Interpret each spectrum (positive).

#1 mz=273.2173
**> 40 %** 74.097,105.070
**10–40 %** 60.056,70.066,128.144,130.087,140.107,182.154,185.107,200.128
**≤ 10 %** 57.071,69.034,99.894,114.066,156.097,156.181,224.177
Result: Mass differences fit C3H9NO2 to 182.154. Tentative formulas, best first: C14H29N2O3+ 0.66. The first would be C14H28N2O3 as [M+H]+. Under C14H29N2O3+: assigned ions: 200.128 C10H18NO3+, 182.154 C11H20NO+, 140.107 C8H14NO+, 130.087 C6H12NO2+, 128.144 C8H18N+, 105.070 C8H9+, 74.097 C4H12N+, 70.066 C4H8N+, 69.034 C4H5O+, 57.071 C4H9+. Retention 335 s.

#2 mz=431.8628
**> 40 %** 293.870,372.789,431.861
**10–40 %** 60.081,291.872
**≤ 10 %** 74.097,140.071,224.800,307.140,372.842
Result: Likely inorganic or metal-containing ion. (p = 0.80). Retention 335 s.

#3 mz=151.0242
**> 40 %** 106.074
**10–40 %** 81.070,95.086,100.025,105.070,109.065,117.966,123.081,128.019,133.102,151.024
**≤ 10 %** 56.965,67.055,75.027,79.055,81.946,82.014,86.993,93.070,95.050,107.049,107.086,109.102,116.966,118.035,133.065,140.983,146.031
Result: Not annotated. Retention 336 s.

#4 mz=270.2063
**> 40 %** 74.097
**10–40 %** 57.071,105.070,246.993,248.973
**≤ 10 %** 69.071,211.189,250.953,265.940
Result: Tentative composition C15H28NO3+. (p = 0.70). Retention 336 s.
Peaks: 57.071 = C4H9+ | 69.071 = C5H9+ | 74.097 = C4H12N+ | 105.070 = C8H9+

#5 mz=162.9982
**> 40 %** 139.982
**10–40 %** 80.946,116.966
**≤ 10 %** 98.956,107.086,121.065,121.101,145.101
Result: Likely inorganic or metal-containing ion. (p = 0.80). Retention 336 s.

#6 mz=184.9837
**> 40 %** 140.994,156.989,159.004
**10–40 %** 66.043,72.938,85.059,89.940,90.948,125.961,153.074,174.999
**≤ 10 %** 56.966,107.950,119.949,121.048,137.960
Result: Mass differences fit CO to 156.989, CO2 to 140.994. Retention 336 s.

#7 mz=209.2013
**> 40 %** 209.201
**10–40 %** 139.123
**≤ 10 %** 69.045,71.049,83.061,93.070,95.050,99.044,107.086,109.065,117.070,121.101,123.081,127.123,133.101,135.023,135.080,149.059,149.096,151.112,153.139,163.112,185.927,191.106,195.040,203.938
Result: Likely formula C13H25N2 ([M]+, ion C13H25N2+). (p = 0.82). Retention 337 s.
Peaks: 69.045 = C3H5N2+ | 83.061 = C4H7N2+ | 93.070 = C7H9+ | 107.086 = C8H11+ | 121.101 = C9H13+ | 139.123 = C8H15N2+ | 153.139 = C9H17N2+ | 209.201 = precursor
Ranked candidates for C13H25N2 [M]+: 1,3-dipentylimidazol-1-ium, CCCCCn1cc[n+](CCCCC)c1: 45% | 1,3-bis(3-methylbutyl)imidazol-1-ium, CC(C)CCn1cc[n+](CCC(C)C)c1: 4% | none of these: 51%

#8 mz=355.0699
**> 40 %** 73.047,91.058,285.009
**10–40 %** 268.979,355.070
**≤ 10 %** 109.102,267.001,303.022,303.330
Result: Likely siloxane background ion. (p = 0.95). Retention 337 s.

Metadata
Species: Rivularia sp.
Mass spectrometer: Q Exactive HF
Study design: Method validation of native metabolomics, where chymotrypsin is infused post-column to detect protein-small molecule binding. Runs include a cyanobacterial crude extract, blanks, QC and standards or purified compounds tested for binding.
This injection: material: cyanobacterial biofilm crude extract
Study: Native Metabolomics - Chymotrypsin Binding Validation Experiments
Keywords: Native Metabolomics, Protease Binder, Protein-Metabolite Interaction
